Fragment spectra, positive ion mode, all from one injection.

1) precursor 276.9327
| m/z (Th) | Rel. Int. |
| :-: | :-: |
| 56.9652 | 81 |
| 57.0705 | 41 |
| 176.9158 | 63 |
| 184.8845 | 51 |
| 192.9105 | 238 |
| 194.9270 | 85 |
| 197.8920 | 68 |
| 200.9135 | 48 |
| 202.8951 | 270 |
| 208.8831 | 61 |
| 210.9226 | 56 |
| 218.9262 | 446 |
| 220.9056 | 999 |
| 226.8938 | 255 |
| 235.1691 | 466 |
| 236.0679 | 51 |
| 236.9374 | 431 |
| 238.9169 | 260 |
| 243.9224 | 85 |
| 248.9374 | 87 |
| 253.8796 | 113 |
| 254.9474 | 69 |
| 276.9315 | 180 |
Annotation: Likely inorganic or metal-containing ion. Estimated probability 0.65. RT = 41 s

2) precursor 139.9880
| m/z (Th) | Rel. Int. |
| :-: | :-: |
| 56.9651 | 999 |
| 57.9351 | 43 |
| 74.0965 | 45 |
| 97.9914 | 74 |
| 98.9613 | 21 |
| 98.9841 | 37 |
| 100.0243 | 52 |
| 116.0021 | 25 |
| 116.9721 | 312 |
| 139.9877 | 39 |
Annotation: Likely inorganic or metal-containing ion. Estimated probability 0.80. RT = 141 s

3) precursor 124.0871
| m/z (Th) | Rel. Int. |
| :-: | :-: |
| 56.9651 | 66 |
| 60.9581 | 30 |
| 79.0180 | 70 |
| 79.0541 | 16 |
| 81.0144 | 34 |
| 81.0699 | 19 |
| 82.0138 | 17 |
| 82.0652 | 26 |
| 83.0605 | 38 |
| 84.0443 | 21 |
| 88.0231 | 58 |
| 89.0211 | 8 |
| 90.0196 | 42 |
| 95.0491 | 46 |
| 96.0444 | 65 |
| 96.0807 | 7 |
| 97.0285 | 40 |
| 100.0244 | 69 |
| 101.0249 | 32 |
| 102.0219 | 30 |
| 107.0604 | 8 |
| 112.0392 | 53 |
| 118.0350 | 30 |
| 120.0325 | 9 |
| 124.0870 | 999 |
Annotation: Tentative composition C6H10N3+. RT = 172 s

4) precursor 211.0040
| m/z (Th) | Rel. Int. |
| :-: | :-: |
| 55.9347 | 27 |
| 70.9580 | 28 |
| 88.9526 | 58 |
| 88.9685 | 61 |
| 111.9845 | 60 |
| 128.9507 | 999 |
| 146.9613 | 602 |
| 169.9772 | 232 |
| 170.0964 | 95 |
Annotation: Likely inorganic or metal-containing ion. Estimated probability 0.80. RT = 277 s

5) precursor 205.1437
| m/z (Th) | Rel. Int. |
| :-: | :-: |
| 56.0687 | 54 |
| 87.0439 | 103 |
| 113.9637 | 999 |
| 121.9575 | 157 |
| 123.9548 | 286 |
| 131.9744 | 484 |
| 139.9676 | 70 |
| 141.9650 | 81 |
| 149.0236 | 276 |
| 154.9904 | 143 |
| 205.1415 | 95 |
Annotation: Likely inorganic or metal-containing ion. Estimated probability 0.80. RT = 314 s

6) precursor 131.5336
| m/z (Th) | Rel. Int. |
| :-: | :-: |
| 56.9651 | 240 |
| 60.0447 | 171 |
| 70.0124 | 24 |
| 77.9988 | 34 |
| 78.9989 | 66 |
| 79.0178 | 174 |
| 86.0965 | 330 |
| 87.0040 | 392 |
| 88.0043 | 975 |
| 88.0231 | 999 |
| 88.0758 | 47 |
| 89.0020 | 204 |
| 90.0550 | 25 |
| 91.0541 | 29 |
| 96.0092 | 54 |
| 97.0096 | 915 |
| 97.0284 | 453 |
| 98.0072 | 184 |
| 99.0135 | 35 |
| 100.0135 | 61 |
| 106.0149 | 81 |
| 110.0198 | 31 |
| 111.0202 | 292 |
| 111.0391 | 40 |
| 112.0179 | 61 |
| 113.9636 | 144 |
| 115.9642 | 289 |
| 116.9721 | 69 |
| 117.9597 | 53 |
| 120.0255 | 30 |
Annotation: Formula: undetermined. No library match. RT = 351 s

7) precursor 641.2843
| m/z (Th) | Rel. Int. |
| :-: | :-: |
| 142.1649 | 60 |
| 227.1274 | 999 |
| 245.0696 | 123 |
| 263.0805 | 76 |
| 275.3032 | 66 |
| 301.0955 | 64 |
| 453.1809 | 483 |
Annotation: Ranked ion formulas (unconfirmed): C33H47NaO9P+ 0.15. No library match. RT = 361 s

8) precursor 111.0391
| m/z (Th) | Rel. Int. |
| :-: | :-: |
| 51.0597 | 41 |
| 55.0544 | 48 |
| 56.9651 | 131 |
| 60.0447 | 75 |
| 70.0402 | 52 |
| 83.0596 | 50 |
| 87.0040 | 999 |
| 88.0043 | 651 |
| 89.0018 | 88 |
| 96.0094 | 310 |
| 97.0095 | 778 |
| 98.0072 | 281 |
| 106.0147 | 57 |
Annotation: Formula: undetermined. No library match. RT = 412 s

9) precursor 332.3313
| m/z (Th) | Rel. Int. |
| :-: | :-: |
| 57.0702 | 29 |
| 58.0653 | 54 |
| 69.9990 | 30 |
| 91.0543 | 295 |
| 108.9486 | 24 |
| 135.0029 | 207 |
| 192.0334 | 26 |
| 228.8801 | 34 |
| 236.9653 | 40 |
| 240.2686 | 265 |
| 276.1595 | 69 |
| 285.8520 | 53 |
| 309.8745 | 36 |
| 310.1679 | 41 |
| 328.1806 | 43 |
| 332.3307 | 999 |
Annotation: [M]+ of C23H42N; a weak lead is Benzyl-dimethyl-tetradecylammonium, CCCCCCCCCCCCCC[N+](C)(C)Cc1ccccc1 or something close to it. Estimated probability 0.60. RT = 414 s.
Chance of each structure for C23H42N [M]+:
Benzyl-dimethyl-tetradecylammonium, CCCCCCCCCCCCCC[N+](C)(C)Cc1ccccc1 (0.39)
something else (0.61)
Fragment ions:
57.0702 C4H9+
58.0653 C3H8N+
91.0543 C7H7+
240.2686 C16H34N+ (C7H8 lost)
332.3307 C23H42N+ precursor

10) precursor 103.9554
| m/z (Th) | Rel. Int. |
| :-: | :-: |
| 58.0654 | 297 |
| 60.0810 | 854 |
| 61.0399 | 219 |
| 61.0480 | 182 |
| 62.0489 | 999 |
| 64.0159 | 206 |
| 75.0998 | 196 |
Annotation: Formula: undetermined. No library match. RT = 485 s

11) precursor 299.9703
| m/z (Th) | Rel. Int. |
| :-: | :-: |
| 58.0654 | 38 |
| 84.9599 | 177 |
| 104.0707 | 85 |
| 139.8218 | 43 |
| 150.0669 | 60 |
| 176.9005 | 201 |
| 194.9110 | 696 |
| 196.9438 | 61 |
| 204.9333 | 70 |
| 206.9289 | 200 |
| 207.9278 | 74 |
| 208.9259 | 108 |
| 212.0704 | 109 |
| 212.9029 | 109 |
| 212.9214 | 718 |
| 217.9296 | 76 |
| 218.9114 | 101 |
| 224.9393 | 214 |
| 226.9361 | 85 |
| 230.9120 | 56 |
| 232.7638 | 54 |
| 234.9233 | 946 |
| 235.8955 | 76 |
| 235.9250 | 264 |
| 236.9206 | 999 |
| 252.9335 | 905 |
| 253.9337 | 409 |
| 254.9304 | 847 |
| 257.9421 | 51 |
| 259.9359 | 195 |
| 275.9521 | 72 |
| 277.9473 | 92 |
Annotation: Likely inorganic or metal-containing ion. Estimated probability 0.65. RT = 724 s

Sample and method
Mass spectrometer: Q Exactive
Method: LC-MS/MS, Q Exactive, DDA
Run type: blank
Study: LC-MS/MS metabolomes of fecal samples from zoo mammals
Keywords: Feces
